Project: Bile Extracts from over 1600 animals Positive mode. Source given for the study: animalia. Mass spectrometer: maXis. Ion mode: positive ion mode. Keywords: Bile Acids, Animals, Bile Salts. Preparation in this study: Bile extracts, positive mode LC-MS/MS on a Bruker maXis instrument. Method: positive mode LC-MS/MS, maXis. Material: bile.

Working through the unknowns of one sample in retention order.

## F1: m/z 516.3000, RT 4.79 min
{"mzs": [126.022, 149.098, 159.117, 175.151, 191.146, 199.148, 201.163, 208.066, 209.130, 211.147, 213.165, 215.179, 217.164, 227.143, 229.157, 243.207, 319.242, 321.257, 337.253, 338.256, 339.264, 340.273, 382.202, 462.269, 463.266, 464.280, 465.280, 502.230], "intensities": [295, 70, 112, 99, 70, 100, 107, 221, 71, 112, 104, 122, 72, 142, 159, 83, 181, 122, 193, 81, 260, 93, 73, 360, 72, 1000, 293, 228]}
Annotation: Composition C26H46NO7S+; not identified further.
Peak formulas, by exact mass: 465.280 C26H41O7+ (loss of H5NS); 462.269 C26H40NO4S+ (loss of 3 H2O); 339.264 C24H35O+; 321.257 C24H33+; 229.157 C16H21O+; 227.143 C16H19O+; 215.179 C16H23+; 211.147 C16H19+; 209.130 C16H17+; 201.163 C15H21+; 199.148 C15H19+; 191.146 C10H23OS+; 175.151 C10H23S+; 159.117 C12H15+; 149.098 C7H17OS+; 126.022 C2H8NO3S+

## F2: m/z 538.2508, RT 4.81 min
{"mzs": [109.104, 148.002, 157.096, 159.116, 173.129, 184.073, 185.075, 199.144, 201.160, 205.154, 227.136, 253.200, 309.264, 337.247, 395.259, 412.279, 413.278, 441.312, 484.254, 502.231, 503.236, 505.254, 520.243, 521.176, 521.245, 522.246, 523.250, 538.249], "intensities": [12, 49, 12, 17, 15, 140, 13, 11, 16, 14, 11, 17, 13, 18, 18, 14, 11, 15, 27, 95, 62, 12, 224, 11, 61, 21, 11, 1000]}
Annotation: Ranked ion formulas (unconfirmed): C27H37N3NaO7+ (89% of fragment height). Losses from the precursor: H2O to 520.243, 2 H2O to 502.231.

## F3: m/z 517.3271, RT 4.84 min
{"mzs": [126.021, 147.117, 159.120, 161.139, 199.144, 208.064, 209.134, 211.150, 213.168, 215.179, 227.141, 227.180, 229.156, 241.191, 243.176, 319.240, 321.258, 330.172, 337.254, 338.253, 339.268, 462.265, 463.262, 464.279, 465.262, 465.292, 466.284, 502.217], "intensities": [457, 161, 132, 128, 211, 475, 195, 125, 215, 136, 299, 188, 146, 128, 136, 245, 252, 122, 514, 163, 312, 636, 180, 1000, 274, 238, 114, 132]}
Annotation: [M+NH4]+ of C26H45NO6S; best candidate, uncertain: Taurodeoxycholic acid, CC(CCC(=O)NCCS(=O)(=O)O)C1CCC2C3CCC4CC(O)CCC4(C)C3CC(O)C12C.
Peak formulas, by exact mass: 464.279 C26H42NO4S+ (loss of 2 H2O + NH3); 330.172 C16H28NO4S+; 241.191 C13H25N2O2+; 227.180 C17H23+; 227.141 C16H19O+; 215.179 C16H23+; 213.168 C13H25S+; 209.134 C13H21S+; 208.064 C7H14NO4S+; 199.144 C10H19N2O2+; 159.120 C9H19S+; 147.117 C11H15+; 126.021 C2H8NO3S+
Chance of each structure for C26H45NO6S [M+NH4]+: Taurodeoxycholic acid, CC(CCC(=O)NCCS(=O)(=O)O)C1CCC2C3CCC4CC(O)CCC4(C)C3CC(O)C12C: 55%; CC(CCC(=O)NCCS(=O)(=O)O)C1CCC2C3C(O)CC4CCCCC4(C)C3CC(O)C12C: 5%; CC(CCC(=O)NCCS(=O)(=O)O)C1CCC2C1C(C)CC1C2C(O)CC2CC(O)CCC21C: 4%; not listed: 36%

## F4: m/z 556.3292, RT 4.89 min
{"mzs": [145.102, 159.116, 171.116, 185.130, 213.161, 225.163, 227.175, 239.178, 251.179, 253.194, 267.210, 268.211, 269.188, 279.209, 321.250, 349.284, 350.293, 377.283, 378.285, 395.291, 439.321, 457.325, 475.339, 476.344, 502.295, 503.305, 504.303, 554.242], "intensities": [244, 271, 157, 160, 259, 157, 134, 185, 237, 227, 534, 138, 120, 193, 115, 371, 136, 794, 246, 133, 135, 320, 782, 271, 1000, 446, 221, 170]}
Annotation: Ion C29H50NO7S+, likely [M+H]+ of C29H49NO7S; structure open.
Peak formulas, by exact mass: 504.303 C25H46NO7S+ (loss of C4H4); 503.305 C26H47O7S+ (loss of C3H3N); 475.339 C29H47O5+ (loss of H3NO2S); 439.321 C26H47O3S+; 395.291 C27H39O2+; 377.283 C27H37O+; 350.293 C18H40NO5+; 279.209 C21H27+; 269.188 C19H25O+; 267.210 C20H27+; 253.194 C19H25+; 251.179 C19H23+; 239.178 C18H23+; 225.163 C17H21+; 185.130 C14H17+; 171.116 C13H15+; 159.116 C12H15+; 145.102 C11H13+
Chance of each structure for C29H49NO7S [M+H]+: CC(=CCCC(C)C1CCC2C3C(O)CC4CC(O)CCC4(C)C3CC(O)C12C)C(=O)NCCS(=O)(=O)O (in silico): 12%; not listed: 88%

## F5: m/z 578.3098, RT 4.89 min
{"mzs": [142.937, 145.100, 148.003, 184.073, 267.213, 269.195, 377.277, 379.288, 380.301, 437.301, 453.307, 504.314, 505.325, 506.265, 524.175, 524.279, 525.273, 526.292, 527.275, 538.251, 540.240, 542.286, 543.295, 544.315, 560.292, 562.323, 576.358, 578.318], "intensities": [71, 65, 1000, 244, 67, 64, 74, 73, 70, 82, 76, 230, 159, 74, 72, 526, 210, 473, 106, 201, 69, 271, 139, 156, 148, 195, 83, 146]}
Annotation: Ion formula probably C29H49NNaO7S+.
Peak formulas, by exact mass: 578.318 C29H49NNaO7S+ precursor; 379.288 C20H43O4S+; 269.195 C16H29OS+; 184.073 C10H11NNaO+

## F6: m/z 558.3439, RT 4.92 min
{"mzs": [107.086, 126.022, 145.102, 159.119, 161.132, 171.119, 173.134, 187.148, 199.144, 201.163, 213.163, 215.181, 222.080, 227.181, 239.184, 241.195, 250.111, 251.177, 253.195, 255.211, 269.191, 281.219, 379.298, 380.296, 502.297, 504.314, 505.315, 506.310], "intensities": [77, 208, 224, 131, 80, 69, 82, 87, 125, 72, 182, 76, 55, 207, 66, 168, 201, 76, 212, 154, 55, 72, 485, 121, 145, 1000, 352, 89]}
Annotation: [M+H]+ of C29H51NO7S; a weak lead is CC(CCCC(C)C1CCC2C3C(O)CC4CC(O)CCC4(C)C3CC(O)C12C)C(=O)NCCS(=O)(=O)O or something close to it.
Peak formulas, by exact mass: 506.310 C25H48NO7S+ (loss of C4H4); 504.314 C29H46NO4S+ (loss of 3 H2O); 379.298 C27H39O+; 255.211 C19H27+; 253.195 C19H25+; 251.177 C19H23+; 250.111 C10H20NO4S+; 241.195 C18H25+; 239.184 C15H27S+; 222.080 C8H16NO4S+; 213.163 C16H21+; 201.163 C15H21+; 187.148 C14H19+; 173.134 C13H17+; 171.119 C10H19S+; 161.132 C12H17+; 159.119 C9H19S+; 145.102 C11H13+; 126.022 C2H8NO3S+; 107.086 C8H11+
Chance of each structure for C29H51NO7S [M+H]+: CC(CCCC(C)C1CCC2C3C(O)CC4CC(O)CCC4(C)C3CC(O)C12C)C(=O)NCCS(=O)(=O)O: 27%; CC(CCCC(C)C1C(O)CC2C3C(O)CC4CC(O)CCC4(C)C3CCC21C)C(=O)NCCS(=O)(=O)O (in silico): 6%; CC(CCCC(C)C1CCC2C3C(O)CC4CC(O)CC(O)C4(C)C3CCC12C)C(=O)NCCS(=O)(=O)O: 5%; not listed: 62%

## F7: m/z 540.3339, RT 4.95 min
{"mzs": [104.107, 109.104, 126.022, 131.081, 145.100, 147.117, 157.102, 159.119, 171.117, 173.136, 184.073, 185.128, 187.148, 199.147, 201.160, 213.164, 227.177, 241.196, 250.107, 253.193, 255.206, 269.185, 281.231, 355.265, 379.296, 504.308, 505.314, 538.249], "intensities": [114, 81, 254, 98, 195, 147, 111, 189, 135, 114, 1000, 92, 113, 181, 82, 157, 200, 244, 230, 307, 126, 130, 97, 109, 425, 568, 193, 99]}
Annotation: Low-mass fragments fit 147.117 C11H15+, 104.107 C5H14NO+.

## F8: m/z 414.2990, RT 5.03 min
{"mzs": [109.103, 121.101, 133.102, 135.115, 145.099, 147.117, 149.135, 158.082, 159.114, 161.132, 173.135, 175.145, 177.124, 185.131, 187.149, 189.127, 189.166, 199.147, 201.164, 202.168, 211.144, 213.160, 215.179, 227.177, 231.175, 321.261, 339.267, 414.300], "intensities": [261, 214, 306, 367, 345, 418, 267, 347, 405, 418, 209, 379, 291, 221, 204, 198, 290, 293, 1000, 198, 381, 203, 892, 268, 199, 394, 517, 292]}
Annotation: [M+H-2H2O]+ of C26H43NO5; best candidate, uncertain: glycodeoxycholic acid, CC(CCC(=O)NCC(=O)O)C1CCC2C3CCC4CC(O)CCC4(C)C3CC(O)C12C. A better scan would help confirm this.
Peak formulas, by exact mass: 414.300 C26H40NO3+ precursor; 339.267 C24H35O+ (loss of C2H5NO2); 231.175 C16H23O+; 215.179 C16H23+; 201.164 C15H21+; 199.147 C15H19+; 189.127 C13H17O+; 187.149 C14H19+; 185.131 C14H17+; 161.132 C12H17+; 158.082 C7H12NO3+; 147.117 C11H15+; 133.102 C10H13+; 121.101 C9H13+
Chance of each structure for C26H43NO5 [M+H-2H2O]+: glycodeoxycholic acid, CC(CCC(=O)NCC(=O)O)C1CCC2C3CCC4CC(O)CCC4(C)C3CC(O)C12C: 51%; Glycoursodeoxycholic acid, CC(CCC(=O)NCC(=O)O)C1CCC2C3C(O)CC4CC(O)CCC4(C)C3CCC12C: 6%; not listed: 43%

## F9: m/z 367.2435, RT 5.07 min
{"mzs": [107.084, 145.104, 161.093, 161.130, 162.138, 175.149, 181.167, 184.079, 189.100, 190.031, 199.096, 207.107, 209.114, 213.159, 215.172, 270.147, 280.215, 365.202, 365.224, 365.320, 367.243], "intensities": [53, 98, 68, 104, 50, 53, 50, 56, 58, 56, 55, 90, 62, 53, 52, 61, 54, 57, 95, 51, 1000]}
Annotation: Ion formula probably C19H36NaO5+. This ion alone may not settle the call.

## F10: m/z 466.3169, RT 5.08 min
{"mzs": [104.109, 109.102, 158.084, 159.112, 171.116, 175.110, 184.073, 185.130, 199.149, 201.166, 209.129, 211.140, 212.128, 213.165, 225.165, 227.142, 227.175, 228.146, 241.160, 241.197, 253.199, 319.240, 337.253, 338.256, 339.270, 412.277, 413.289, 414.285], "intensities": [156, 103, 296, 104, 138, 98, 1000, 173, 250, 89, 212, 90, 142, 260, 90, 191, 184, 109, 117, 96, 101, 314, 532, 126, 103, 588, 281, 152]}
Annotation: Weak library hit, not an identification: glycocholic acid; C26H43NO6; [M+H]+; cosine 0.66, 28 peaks. Low-mass fragments fit 109.102 C8H13+.

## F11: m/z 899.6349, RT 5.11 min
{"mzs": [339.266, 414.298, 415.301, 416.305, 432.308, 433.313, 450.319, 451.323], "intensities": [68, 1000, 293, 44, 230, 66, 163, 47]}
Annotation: Composition C52H87N2O10+; not identified further. A better scan would help confirm this.
Peak formulas, by exact mass: 432.308 C26H42NO4+; 414.298 C26H40NO3+
Chance of each structure for C26H43NO5 [2M+H]+: glycodeoxycholic acid, CC(CCC(=O)NCC(=O)O)C1CCC2C3CCC4CC(O)CCC4(C)C3CC(O)C12C: 30%; Glycoursodeoxycholic acid, CC(CCC(=O)NCC(=O)O)C1CCC2C3C(O)CC4CC(O)CCC4(C)C3CCC12C: 26%; Glycohyodeoxycholic acid, CC(CCC(=O)NCC(=O)O)C1CCC2C3CC(O)C4CC(O)CCC4(C)C3CCC12C: 4%; not listed: 40%

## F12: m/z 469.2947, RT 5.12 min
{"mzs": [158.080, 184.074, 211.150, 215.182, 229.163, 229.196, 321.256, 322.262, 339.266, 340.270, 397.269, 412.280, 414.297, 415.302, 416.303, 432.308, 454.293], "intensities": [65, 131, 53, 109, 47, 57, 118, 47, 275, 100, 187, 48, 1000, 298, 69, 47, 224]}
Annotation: Ion formula probably C27H42NaO5+. This ion alone may not settle the call. Some main peaks are unassigned, so the spectrum may be mixed.

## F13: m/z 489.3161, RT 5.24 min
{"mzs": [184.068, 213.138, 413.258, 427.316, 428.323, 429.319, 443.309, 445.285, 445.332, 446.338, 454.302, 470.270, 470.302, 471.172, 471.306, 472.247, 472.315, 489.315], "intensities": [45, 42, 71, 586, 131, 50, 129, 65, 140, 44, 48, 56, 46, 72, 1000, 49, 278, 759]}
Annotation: Ion C27H46NaO6+, likely [M+Na]+ of C27H46O6; structure open. Likely class: Steroids and steroid derivatives.
Peak formulas, by exact mass: 489.315 C27H46NaO6+ precursor; 471.306 C27H44NaO5+ (loss of H2O); 445.332 C26H46NaO4+ (loss of CO2); 443.309 C26H44NaO4+ (loss of CH2O2); 427.316 C26H44NaO3+ (loss of CH2O3)
Chance of each structure for C27H46O6 [M+Na]+: CC(CCC(O)C(C)C(=O)O)C1CCC2C3C(O)CC4CC(O)CCC4(C)C3CC(O)C12C: 7%; CC(CCCC(C)(O)C(=O)O)C1CCC2C3C(O)CC4CC(O)CCC4(C)C3CC(O)C12C: 5%; not listed: 88%

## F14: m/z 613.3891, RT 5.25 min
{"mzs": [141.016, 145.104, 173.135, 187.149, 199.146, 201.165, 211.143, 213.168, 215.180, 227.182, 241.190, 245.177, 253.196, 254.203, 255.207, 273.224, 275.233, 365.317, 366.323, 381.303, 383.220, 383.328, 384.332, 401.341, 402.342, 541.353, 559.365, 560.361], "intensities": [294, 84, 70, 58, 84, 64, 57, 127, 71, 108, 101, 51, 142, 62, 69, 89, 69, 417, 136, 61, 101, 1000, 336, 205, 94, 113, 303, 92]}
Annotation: Ion C33H57O10+, likely [M+H]+ of C33H56O10; structure open. A better scan would help confirm this.
Peak formulas, by exact mass: 559.365 C33H51O7+ (loss of 3 H2O); 541.353 C33H49O6+ (loss of H8O4); 401.341 C27H45O2+; 383.328 C27H43O+; 381.303 C23H41O4+; 253.196 C19H25+; 215.180 C16H23+; 201.165 C15H21+; 199.146 C15H19+; 187.149 C14H19+
Chance of each structure for C33H56O10 [M+H]+: cholestane-3,7,12,25-tetrol-3-glucuronide, CC(CCCC(C)(C)O)C1CCC2C3C(O)CC4CC(OC5OC(C(=O)O)C(O)C(O)C5O)CCC4(C)C3CC(O)C12C: 41%; CC(C)CC(CC(C)C1CCC2C3C(O)CC4CC(O)CCC4(C)C3CC(O)C12C)OC1OC(C(=O)O)C(O)C(O)C1O: 5%; not listed: 54%

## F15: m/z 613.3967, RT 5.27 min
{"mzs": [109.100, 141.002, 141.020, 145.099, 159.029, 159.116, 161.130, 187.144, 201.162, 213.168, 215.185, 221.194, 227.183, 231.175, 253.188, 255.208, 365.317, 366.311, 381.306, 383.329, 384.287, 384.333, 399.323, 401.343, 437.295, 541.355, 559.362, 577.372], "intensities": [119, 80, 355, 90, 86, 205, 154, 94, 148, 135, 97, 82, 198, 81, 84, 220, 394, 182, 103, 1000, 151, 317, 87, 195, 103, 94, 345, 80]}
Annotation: Ion C33H57O10+, likely [M+H]+ of C33H56O10; structure open.
Peak formulas, by exact mass: 577.372 C33H53O8+ (loss of 2 H2O); 559.362 C33H51O7+ (loss of 3 H2O); 541.355 C33H49O6+ (loss of H8O4); 401.343 C27H45O2+; 399.323 C27H43O2+; 383.329 C27H43O+; 255.208 C19H27+; 231.175 C16H23O+; 201.162 C15H21+; 159.116 C12H15+; 159.029 C6H7O5+; 141.002 C2H5O7+; 109.100 C8H13+
Chance of each structure for C33H56O10 [M+H]+: cholestane-3,7,12,25-tetrol-3-glucuronide, CC(CCCC(C)(C)O)C1CCC2C3C(O)CC4CC(OC5OC(C(=O)O)C(O)C(O)C5O)CCC4(C)C3CC(O)C12C: 23%; not listed: 77%

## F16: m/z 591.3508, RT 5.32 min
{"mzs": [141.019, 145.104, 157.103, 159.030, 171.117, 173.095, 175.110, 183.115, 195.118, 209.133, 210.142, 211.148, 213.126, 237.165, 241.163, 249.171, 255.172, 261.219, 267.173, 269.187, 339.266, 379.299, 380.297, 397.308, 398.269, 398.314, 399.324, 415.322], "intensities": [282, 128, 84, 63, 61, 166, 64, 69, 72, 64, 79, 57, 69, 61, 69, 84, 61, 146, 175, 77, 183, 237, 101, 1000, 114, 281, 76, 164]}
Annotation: Ion formula probably C33H51O9+.
Peak formulas, by exact mass: 415.322 C27H43O3+; 399.324 C27H43O2+; 397.308 C27H41O2+; 379.299 C27H39O+; 339.266 C24H35O+; 269.187 C19H25O+; 267.173 C19H23O+; 261.219 C18H29O+; 255.172 C18H23O+; 249.171 C12H25O5+; 237.165 C18H21+; 213.126 C15H17O+; 211.148 C16H19+; 209.133 C16H17+; 195.118 C15H15+; 183.115 C14H15+; 175.110 C12H15O+; 173.095 C12H13O+; 171.117 C13H15+; 141.019 C6H5O4+

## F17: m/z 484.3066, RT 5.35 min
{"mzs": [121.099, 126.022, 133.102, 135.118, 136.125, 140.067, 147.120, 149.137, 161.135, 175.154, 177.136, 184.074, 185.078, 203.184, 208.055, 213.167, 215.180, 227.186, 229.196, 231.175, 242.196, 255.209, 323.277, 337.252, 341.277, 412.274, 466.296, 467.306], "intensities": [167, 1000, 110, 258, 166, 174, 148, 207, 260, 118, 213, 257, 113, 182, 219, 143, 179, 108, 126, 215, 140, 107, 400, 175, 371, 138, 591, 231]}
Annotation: Likely Taurolithocholic acid, CC(CCC(=O)NCCS(=O)(=O)O)C1CCC2C3CCC4CC(O)CCC4(C)C3CCC12C (C26H45NO5S, [M+H]+).
Peak formulas, by exact mass: 466.296 C26H44NO4S+ (loss of H2O); 337.252 C24H33O+; 323.277 C21H39S+; 255.209 C19H27+; 213.167 C13H25S+; 203.184 C12H27S+; 184.074 C12H10NO+; 161.135 C9H21S+; 147.120 C8H19S+; 135.118 C10H15+; 133.102 C10H13+; 126.022 C2H8NO3S+
Chance of each structure for C26H45NO5S [M+H]+: Taurolithocholic acid, CC(CCC(=O)NCCS(=O)(=O)O)C1CCC2C3CCC4CC(O)CCC4(C)C3CCC12C: 81%; not listed: 19%

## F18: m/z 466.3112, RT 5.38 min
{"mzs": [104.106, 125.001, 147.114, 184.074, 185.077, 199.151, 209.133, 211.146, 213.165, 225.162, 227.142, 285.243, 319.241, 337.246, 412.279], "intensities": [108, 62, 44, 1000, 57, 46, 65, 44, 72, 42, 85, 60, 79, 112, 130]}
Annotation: Losses from the precursor: 3 H2O to 412.279. Low-mass fragments fit 104.106 C5H14NO+.

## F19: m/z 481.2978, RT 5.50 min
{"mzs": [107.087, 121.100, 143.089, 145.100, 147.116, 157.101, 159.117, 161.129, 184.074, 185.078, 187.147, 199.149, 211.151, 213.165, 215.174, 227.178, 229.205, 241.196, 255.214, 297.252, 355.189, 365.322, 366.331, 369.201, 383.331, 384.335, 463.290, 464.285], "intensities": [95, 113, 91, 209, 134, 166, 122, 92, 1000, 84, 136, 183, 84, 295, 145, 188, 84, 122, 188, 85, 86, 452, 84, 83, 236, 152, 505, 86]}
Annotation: Ranked ion formulas (unconfirmed): C27H45O5S+ (92% of fragment height). Under C27H45O5S+: peaks explained: 463.290 C27H43O4S+, 383.331 C27H43O+, 365.322 C24H45S+, 255.214 C16H31S+, 227.178 C17H23+, 211.151 C13H23S+, 199.149 C15H19+, 187.147 C14H19+, 159.117 C12H15+, 157.101 C12H13+, 147.116 C11H15+, 145.100 C11H13+, 143.089 C8H15S+, 121.100 C9H13+, 107.087 C8H11+. Losses from the precursor: H2O to 463.290.
